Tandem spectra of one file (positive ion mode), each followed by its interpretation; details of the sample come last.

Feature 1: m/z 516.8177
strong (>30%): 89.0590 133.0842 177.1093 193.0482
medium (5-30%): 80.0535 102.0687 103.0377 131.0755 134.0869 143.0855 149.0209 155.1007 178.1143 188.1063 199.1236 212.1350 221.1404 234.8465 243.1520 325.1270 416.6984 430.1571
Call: By mass alone: 143.0855 C11H11+, 103.0377 C4H7O3+, 89.0590 C4H9O2+. Possible markers: 89.0590 (polyethylene glycol unit). No formula scored well. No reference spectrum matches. Observed at 217 s.

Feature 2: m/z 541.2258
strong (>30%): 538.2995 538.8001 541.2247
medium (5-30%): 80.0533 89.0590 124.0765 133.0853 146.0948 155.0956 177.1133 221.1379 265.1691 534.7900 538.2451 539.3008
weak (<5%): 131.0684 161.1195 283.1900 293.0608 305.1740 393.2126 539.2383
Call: Ion formula probably C24H38NaO12+. Another ion of the same compound would help confirm this. Observed at 218 s.

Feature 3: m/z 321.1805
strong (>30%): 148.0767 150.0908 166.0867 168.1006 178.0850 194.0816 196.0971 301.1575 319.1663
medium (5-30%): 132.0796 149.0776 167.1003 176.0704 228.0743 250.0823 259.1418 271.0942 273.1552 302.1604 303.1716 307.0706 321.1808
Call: C17H25N2O4+; most likely C17H24N2O4 as [M+H]+. No structure assigned. Estimated probability 0.83. Observed at 218 s.
Assigned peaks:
  132.0796 = C9H10N+ loss of C8H15NO4
  150.0908 = C9H12NO+ loss of C8H13NO3
  166.0867 = C9H12NO2+ loss of C8H13NO2
  168.1006 = C9H14NO2+ loss of C8H11NO2
  176.0704 = C10H10NO2+ loss of C7H15NO2
  178.0850 = C10H12NO2+ loss of C7H13NO2
  194.0816 = C10H12NO3+ loss of C7H13NO
  196.0971 = C10H14NO3+ loss of C7H11NO
  303.1716 = C17H23N2O3+ loss of H2O
  321.1808 = C17H25N2O4+ precursor
Structure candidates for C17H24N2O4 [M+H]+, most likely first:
  CC(=O)N1CCC2(CC1)OC(=O)C(C)=C2C(=O)NC1CCCC1: 0.21
  not listed: 0.79

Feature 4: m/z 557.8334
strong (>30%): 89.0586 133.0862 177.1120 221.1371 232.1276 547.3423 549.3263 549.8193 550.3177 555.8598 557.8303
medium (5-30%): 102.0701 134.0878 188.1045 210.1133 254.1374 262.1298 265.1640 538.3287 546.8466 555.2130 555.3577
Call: By mass alone: 133.0862 C6H13O3+, 89.0586 C4H9O2+. Possible markers: 133.0862 (polyethylene glycol unit), 89.0586 (polyethylene glycol unit). No formula scored well. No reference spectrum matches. Observed at 219 s.

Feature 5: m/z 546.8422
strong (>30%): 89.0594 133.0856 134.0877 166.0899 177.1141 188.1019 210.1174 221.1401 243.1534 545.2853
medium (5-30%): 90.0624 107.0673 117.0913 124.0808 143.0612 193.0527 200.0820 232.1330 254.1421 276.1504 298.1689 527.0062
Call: By mass alone: 117.0913 C6H13O2+, 89.0594 C4H9O2+. Possible markers: 89.0594 (polyethylene glycol unit). No formula scored well. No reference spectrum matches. Observed at 219 s.

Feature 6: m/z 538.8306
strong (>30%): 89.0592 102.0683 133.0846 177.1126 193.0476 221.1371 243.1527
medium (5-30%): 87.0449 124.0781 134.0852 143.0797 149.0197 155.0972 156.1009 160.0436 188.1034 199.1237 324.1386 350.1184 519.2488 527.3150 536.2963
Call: By mass alone: 89.0592 C4H9O2+, 87.0449 C4H7O2+. Possible markers: 89.0592 (polyethylene glycol unit). No formula scored well. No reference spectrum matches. Observed at 219 s.

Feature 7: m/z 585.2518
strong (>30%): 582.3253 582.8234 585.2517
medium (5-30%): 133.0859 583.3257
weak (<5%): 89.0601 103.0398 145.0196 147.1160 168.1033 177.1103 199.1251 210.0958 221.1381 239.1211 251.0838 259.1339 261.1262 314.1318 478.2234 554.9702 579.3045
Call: By mass alone: 133.0859 C6H13O3+, 89.0601 C4H9O2+. No formula scored well. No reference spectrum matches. Observed at 222 s.

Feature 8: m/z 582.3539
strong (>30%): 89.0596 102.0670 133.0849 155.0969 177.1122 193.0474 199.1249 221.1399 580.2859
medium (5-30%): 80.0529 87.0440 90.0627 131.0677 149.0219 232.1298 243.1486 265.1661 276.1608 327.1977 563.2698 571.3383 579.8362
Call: By mass alone: 89.0596 C4H9O2+, 87.0440 C4H7O2+. Possible markers: 89.0596 (polyethylene glycol unit). No formula scored well. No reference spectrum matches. Observed at 222 s.

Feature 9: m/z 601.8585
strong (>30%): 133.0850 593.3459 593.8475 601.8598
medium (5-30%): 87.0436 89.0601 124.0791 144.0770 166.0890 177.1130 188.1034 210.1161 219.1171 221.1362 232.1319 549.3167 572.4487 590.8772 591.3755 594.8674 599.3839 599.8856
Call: By mass alone: 89.0601 C4H9O2+, 87.0436 C4H7O2+. Possible markers: 89.0601 (polyethylene glycol unit). No formula scored well. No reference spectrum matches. Observed at 223 s.

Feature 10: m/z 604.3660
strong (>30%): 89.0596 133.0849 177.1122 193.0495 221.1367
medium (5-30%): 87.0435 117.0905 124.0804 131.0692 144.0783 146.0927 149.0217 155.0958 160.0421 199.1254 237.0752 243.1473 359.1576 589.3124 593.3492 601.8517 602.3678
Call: Ion formula probably C30H54NO11+. A better scan would help confirm this. Estimated probability 0.84. Observed at 225 s.
Assigned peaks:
  87.0435 = C4H7O2+
  89.0596 = C4H9O2+
  117.0905 = C6H13O2+
  131.0692 = C6H11O3+
  133.0849 = C6H13O3+
  177.1122 = C8H17O4+
  193.0495 = C10H9O4+
  221.1367 = C10H21O5+
  237.0752 = C12H13O5+
  359.1576 = C16H25NO8+•

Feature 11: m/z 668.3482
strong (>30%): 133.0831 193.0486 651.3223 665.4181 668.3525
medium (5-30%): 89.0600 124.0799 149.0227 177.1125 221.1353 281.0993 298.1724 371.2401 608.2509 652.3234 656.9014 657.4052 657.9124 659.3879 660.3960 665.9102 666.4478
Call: Neutral losses: NH3 to 651.3223. By mass alone: 89.0600 C4H9O2+. Possible markers: 89.0600 (polyethylene glycol unit). No formula scored well. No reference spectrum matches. Observed at 228 s.

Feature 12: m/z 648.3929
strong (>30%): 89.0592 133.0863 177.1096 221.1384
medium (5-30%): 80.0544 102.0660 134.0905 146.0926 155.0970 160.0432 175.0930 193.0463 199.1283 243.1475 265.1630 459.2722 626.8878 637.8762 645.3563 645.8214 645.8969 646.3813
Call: Ion formula probably C32H58NO12+. A better scan would help confirm this. Estimated probability 0.79. Observed at 229 s.
Assigned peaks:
  89.0592 = C4H9O2+
  133.0863 = C6H13O3+
  221.1384 = C10H21O5+
  265.1630 = C12H25O6+

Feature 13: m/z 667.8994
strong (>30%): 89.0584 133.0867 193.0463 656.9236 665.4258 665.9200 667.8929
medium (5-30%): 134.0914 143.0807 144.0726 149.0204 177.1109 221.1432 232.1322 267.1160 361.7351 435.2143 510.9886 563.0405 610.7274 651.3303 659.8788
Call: By mass alone: 143.0807 C6H11N2O2+, 133.0867 C6H13O3+. Possible markers: 133.0867 (polyethylene glycol unit). No formula scored well. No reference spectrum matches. Observed at 229 s.

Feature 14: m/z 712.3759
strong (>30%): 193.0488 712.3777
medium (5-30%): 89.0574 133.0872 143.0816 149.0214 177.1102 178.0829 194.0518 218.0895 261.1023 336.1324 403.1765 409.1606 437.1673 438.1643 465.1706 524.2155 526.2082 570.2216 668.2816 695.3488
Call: Ion formula probably C32H58NO16+. A better scan would help confirm this. Observed at 230 s.

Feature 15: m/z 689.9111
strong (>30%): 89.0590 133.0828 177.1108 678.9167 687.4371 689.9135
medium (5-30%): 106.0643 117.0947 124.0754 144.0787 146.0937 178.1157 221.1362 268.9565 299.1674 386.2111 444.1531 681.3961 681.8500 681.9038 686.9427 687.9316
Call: By mass alone: 106.0643 C7H8N+, 89.0590 C4H9O2+. Possible markers: 89.0590 (polyethylene glycol unit). No formula scored well. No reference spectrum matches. Observed at 230 s.

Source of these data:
Source: Homo sapiens
MS platform: maXis
Study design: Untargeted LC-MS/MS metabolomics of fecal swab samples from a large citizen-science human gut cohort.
Material: feces
Extract: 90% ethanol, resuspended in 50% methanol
Title: AmericanGut3K dataset
